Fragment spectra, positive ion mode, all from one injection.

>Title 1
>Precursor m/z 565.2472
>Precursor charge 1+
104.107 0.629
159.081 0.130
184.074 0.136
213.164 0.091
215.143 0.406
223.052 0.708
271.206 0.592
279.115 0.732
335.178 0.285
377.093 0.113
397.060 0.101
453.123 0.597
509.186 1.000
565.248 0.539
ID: Ion formula probably C29H43O7P2+. Confidence 0.58. Elutes at 749 s.
Peaks:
565.248: precursor
509.186: C25H35O7P2+
453.123: C21H27O7P2+
397.060: C17H19O7P2+
377.093: C15H23O7P2+
335.178: C19H28O3P+
279.115: C15H20O3P+
271.206: C19H27O+
223.052: C11H12O3P+
215.143: C15H19O+
213.164: C16H21+
184.074: C9H12O4+•
159.081: C11H11O+

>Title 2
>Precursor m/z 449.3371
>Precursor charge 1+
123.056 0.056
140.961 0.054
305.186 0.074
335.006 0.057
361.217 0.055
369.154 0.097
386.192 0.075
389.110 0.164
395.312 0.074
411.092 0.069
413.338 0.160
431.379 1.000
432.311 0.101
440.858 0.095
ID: Ion formula probably C26H45N2O4+. A better scan would help confirm this. Much of the strong signal is not assigned to this ion. Elutes at 756 s.

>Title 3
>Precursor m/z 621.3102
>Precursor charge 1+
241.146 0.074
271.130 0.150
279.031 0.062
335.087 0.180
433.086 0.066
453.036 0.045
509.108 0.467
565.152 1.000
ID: The ion is C33H51O7P2+. A better scan would help confirm this. Much of the strong signal is not assigned to this ion. Elutes at 755 s.

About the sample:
Source: Homo sapiens
MS platform: LTQ Velos ETD
Clinical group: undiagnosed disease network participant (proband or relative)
Method: LC-MS/MS lipidomics positive mode
Material: blood plasma
Dataset: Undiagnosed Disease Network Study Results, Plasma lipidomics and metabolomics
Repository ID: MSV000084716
